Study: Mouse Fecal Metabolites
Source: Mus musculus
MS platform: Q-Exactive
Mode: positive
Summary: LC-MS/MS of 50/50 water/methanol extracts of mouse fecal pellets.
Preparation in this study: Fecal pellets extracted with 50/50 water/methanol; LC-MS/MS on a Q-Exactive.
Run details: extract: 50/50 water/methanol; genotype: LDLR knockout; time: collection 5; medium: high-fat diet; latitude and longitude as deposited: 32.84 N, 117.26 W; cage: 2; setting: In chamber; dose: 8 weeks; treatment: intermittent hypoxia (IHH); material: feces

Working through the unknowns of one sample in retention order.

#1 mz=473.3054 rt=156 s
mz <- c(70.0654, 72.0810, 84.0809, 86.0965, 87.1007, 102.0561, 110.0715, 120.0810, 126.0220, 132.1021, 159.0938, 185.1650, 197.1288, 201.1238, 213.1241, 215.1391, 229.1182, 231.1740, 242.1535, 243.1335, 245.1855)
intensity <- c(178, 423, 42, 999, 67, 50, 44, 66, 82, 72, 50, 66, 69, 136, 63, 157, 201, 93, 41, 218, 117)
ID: Low-mass fragments fit 120.0810 C8H10N+, 102.0561 C4H8NO2+, 86.0965 C5H12N+, 72.0810 C4H10N+, 70.0654 C4H8N+. Often a marker: 86.0965 (leucine or isoleucine immonium), 70.0654 (proline immonium); isomers are possible.

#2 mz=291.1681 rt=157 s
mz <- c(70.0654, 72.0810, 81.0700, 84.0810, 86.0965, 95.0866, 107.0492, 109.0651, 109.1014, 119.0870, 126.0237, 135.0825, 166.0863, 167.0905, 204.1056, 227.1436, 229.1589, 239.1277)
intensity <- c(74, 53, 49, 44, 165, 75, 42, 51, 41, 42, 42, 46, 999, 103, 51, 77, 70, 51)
ann <- c("C4H8N+", "C4H10N+", "C6H9+", "C5H10N+", "C5H12N+", "C7H11+ (loss of C9H12N2O3)", "C7H7O+ (loss of C9H16N2O2)", "C7H9O+ (loss of C9H14N2O2)", "C8H13+ (loss of C8H10N2O3)", NA, NA, NA, "C9H12NO2+ (loss of C7H11NO)", NA, NA, NA, NA, NA)
ID: Best ion formula, uncertain: C16H23N2O3+. This spectrum alone may not be enough to confirm it. Estimated probability 0.54.

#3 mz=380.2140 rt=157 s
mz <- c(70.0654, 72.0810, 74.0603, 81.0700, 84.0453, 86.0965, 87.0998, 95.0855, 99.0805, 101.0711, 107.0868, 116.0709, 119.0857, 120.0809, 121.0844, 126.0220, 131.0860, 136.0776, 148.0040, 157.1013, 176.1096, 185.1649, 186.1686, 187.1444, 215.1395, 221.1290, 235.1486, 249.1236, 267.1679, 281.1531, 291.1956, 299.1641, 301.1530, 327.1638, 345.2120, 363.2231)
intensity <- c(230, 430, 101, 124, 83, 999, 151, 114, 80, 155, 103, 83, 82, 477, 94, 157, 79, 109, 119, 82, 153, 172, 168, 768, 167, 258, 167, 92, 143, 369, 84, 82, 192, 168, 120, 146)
ann <- c("C4H8N+", "C4H10N+", "C3H8NO+", "C6H9+", "C4H6NO+", "C5H12N+", NA, "C7H11+", "C6H11O+", "C4H9N2O+", NA, "C5H10NO2+", "C9H11+", "C8H10N+", NA, NA, "C10H11+", NA, NA, "C12H13+", NA, "C10H21N2O+ (loss of C9H9NO4)", NA, "C9H19N2O2+ (loss of C10H11NO3)", "C10H19N2O3+ (loss of C9H11NO2)", "C12H17N2O2+ (loss of C7H13NO3)", "C18H19+ (loss of CH11N3O5)", "C13H17N2O3+ (loss of C6H13NO2)", NA, "C17H19N3O+•", "C18H27O3+ (loss of CH3N3O2)", NA, "C17H21N2O3+ (loss of C2H9NO2)", NA, NA, NA)
ID: [M+H]+ of C19H29N3O5; a weak lead is Thr-Ile-Phe, CCC(C)C(NC(=O)C(N)C(C)O)C(=O)NC(Cc1ccccc1)C(=O)O or something close to it. Estimated probability 0.51.

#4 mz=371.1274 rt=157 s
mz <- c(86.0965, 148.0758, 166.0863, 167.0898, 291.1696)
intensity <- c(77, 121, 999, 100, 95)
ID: Low-mass fragments fit 86.0965 C5H12N+. Formula candidates: C16H23N2O6S+ (87% of fragment height).

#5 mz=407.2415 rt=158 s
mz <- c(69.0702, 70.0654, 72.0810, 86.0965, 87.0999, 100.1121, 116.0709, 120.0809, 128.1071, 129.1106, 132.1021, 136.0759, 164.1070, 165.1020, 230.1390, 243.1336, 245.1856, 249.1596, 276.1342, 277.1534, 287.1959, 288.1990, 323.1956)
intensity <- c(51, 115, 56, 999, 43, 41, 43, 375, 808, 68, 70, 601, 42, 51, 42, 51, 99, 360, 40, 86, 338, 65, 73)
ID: Low-mass fragments fit 120.0809 C8H10N+, 86.0965 C5H12N+, 72.0810 C4H10N+, 70.0654 C4H8N+, 69.0702 C5H9+. Often a marker: 120.0809 (phenylalanine immonium), 86.0965 (leucine or isoleucine immonium); isomers are possible.

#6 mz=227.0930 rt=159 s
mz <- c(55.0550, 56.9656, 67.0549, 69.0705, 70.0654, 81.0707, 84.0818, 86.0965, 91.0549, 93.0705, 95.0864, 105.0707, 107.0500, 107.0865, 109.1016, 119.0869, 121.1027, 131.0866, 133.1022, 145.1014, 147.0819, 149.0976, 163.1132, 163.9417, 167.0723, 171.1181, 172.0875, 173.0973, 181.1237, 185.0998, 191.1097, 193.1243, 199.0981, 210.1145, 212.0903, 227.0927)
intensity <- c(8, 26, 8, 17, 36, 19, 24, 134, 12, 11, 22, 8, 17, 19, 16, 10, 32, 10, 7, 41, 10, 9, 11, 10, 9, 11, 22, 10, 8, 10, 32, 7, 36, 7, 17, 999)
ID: Precursor loses CO to 199.0981. Low-mass fragments fit 145.1014 C11H13+, 109.1016 C8H13+, 107.0865 C8H11+, 107.0500 C7H7O+, 105.0707 C8H9+, 95.0864 C7H11+, 93.0705 C7H9+, 91.0549 C7H7+, 86.0965 C5H12N+, 84.0818 C5H10N+, 81.0707 C6H9+, 70.0654 C4H8N+, 69.0705 C5H9+, 67.0549 C5H7+, 55.0550 C4H7+. Often a marker: 86.0965 (leucine or isoleucine immonium), 84.0818 (lysine or pipecolate immonium), 70.0654 (proline immonium); isomers are possible.

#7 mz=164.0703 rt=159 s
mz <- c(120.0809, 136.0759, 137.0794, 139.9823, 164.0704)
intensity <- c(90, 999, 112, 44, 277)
ann <- c("C8H10N+ (loss of CO2)", "C8H10NO+ (loss of CO)", NA, NA, "C9H10NO2+ (precursor)")
ID: [M+H-H2O]+ of C9H11NO3; a weak lead is Tyrosine, NC(Cc1ccc(O)cc1)C(=O)O or something close to it. Estimated probability 0.58.
Possible structures for C9H11NO3 [M+H-H2O]+ (probability): Tyrosine, NC(Cc1ccc(O)cc1)C(=O)O 0.07; 3-Hydroxyphenylalanine, NC(Cc1cccc(O)c1)C(=O)O 0.03; not listed 0.90

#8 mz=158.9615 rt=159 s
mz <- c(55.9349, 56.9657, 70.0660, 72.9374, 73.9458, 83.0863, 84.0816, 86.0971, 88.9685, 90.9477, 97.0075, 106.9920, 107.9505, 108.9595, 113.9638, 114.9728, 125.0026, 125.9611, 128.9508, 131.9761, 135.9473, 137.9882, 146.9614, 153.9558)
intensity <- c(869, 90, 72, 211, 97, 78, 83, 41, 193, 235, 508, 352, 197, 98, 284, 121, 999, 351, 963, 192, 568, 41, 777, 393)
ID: Reads as inorganic or metal-containing ion. Estimated probability 0.80.

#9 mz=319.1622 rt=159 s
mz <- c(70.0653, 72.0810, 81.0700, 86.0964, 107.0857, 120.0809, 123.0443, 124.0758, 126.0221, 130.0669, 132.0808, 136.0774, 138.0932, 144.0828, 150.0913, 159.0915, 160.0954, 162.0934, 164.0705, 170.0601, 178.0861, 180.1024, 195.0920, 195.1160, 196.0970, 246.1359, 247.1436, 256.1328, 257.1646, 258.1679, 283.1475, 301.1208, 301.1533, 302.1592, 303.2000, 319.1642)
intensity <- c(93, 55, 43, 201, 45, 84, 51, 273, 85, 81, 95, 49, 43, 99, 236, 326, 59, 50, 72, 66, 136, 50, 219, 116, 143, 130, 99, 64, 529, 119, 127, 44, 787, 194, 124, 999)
ann <- c("C4H8N+", "C4H10N+", "C6H9+", "C5H12N+", "C8H11+", "C8H10N+ (loss of C9H13NO4)", "C7H7O2+ (loss of C10H16N2O2)", "C7H10NO+ (loss of C10H13NO3)", NA, NA, "C9H10N+ (loss of C8H13NO4)", NA, NA, NA, "C9H12NO+ (loss of C8H11NO3)", "C10H11N2+ (loss of C7H12O4)", NA, NA, "C9H10NO2+ (loss of C8H13NO2)", "C11H8NO+ (loss of C6H15NO3)", "C10H12NO2+ (loss of C7H11NO2)", "C10H14NO2+ (loss of C7H9NO2)", NA, "C15H15+ (loss of C2H8N2O4)", "C10H14NO3+ (loss of C7H9NO)", "C14H18N2O2+•", "C14H19N2O2+ (loss of C3H4O2)", "C16H18NO2+ (loss of CH5NO2)", "C16H21N2O+ (loss of CH2O3)", NA, NA, NA, "C17H21N2O3+ (loss of H2O)", NA, NA, "C17H23N2O4+ (precursor)")
ID: Best ion formula, uncertain: C17H23N2O4+. A better scan would help confirm this. Estimated probability 0.67.

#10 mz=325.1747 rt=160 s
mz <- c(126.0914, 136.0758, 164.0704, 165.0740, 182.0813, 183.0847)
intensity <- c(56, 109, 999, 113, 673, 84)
ann <- c("C7H12NO+ (loss of C9H13NO4)", "C8H10NO+ (loss of C8H15NO4)", "C9H10NO2+ (loss of C7H15NO3)", NA, "C9H12NO3+ (loss of C7H13NO2)", NA)
ID: Best ion formula, uncertain: C16H25N2O5+. This spectrum alone may not be enough to confirm it. Estimated probability 0.72.

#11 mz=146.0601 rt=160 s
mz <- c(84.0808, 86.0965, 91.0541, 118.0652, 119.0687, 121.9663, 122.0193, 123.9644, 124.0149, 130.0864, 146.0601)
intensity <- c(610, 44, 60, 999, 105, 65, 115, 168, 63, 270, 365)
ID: Ion formula C9H8NO+; adduct and structure open.

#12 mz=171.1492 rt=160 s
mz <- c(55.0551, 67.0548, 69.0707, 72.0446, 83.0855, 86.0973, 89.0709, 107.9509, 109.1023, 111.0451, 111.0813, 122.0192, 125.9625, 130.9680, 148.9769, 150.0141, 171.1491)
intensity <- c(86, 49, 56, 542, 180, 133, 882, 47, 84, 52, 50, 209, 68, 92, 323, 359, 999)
ann <- c("C4H7+ (loss of C5H12N2O)", "C5H7+ (loss of C4H12N2O)", "C5H9+ (loss of C4H10N2O)", "C3H6NO+ (loss of C6H13N)", "C6H11+ (loss of C3H8N2O)", "C5H12N+ (loss of C4H7NO)", "C3H9N2O+ (loss of C6H10)", NA, "C8H13+ (loss of CH6N2O)", NA, "C7H11O+ (loss of C2H8N2)", NA, NA, NA, NA, NA, "C9H19N2O+ (precursor)")
ID: Tentatively 3-Cyclohexyl-1,1-dimethylurea, CN(C)C(=O)NC1CCCCC1 (C9H18N2O, [M+H]+). Estimated probability 0.61.
Possible structures for C9H18N2O [M+H]+ (probability): 3-Cyclohexyl-1,1-dimethylurea, CN(C)C(=O)NC1CCCCC1 0.61; not listed 0.39

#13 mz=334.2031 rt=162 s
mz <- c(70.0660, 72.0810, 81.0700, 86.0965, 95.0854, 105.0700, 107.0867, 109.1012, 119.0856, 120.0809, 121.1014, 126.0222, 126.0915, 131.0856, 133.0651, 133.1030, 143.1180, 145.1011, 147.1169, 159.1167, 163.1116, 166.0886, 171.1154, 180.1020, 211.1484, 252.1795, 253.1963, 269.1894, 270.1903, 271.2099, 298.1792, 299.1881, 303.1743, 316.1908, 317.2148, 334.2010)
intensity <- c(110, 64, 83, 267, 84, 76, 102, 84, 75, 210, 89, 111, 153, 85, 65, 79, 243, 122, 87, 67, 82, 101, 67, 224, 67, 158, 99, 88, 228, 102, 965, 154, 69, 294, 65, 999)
ann <- c("C4H8N+", "C4H10N+", "C6H9+", "C5H12N+", "C7H11+", "C8H9+", "C8H11+", "C8H13+", "C9H11+", "C8H10N+", "C9H13+", NA, "C7H12NO+", "C10H11+", "C9H9O+", NA, NA, "C11H13+ (loss of C8H15NO4)", "C11H15+ (loss of C8H13NO4)", "C12H15+ (loss of C7H13NO4)", "C11H15O+ (loss of C8H13NO3)", NA, NA, "C10H14NO2+ (loss of C9H14O2)", "C16H19+ (loss of C3H9NO4)", NA, NA, NA, NA, NA, "C19H24NO2+ (loss of 2 H2O)", "C19H25NO2+•", NA, "C19H26NO3+ (loss of H2O)", NA, "C19H28NO4+ (precursor)")
ID: Best ion formula, uncertain: C19H28NO4+. A better scan would help confirm this. Estimated probability 0.61.

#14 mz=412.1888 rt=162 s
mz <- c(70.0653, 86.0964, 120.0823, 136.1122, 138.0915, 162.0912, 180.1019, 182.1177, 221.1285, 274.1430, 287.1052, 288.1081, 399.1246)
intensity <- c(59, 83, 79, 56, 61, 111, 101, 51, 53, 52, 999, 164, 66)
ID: Low-mass fragments fit 136.1122 C9H14N+, 86.0964 C5H12N+, 70.0653 C4H8N+.

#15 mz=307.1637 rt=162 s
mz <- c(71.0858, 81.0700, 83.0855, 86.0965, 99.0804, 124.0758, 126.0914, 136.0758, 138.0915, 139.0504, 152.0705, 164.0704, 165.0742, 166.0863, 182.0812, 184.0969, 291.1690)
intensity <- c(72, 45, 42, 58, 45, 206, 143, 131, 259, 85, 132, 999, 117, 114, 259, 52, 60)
ann <- c("C5H11+", "C6H9+", "C6H11+", "C5H12N+", "C6H11O+", "C7H10NO+ (loss of C9H13NO3)", "C7H12NO+ (loss of C9H11NO3)", "C8H10NO+ (loss of C8H13NO3)", "C8H12NO+ (loss of C8H11NO3)", "C6H7N2O2+ (loss of C10H16O2)", "C8H10NO2+ (loss of C8H13NO2)", "C9H10NO2+ (loss of C7H13NO2)", NA, "C9H12NO2+ (loss of C7H11NO2)", "C9H12NO3+ (loss of C7H11NO)", "C9H14NO3+ (loss of C7H9NO)", NA)
ID: Best ion formula, uncertain: C16H23N2O4+. A better scan would help confirm this. Estimated probability 0.63.

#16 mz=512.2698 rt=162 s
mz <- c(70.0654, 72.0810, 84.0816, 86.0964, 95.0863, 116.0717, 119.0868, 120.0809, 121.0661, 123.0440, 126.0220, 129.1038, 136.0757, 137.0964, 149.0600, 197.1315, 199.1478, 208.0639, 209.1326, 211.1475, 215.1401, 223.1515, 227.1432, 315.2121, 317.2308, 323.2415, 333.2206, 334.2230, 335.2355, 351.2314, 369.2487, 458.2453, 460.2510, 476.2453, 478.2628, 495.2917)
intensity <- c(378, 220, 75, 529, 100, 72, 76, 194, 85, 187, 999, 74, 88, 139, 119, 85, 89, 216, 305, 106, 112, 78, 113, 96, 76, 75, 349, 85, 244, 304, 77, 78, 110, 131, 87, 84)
ann <- c("C4H8N+", "C4H10N+", "C5H10N+", "C5H12N+", "C7H11+", "C5H10NO2+", NA, "C8H10N+", NA, "C7H7O2+", "C2H8NO3S+", NA, "C8H10NO+", "C9H13O+", "C9H9O2+", "C15H17+", "C15H19+", "C7H14NO4S+", "C16H17+", "C16H19+", NA, "C14H23S+", "C16H19O+", NA, NA, NA, "C24H29O+ (loss of C2H13NO6S)", NA, "C24H31O+ (loss of C2H11NO6S)", "C24H31O2+ (loss of C2H11NO5S)", NA, NA, NA, "C26H38NO5S+ (loss of 2 H2O)", NA, NA)
ID: Best ion formula, uncertain: C26H42NO7S+. Estimated probability 0.50.
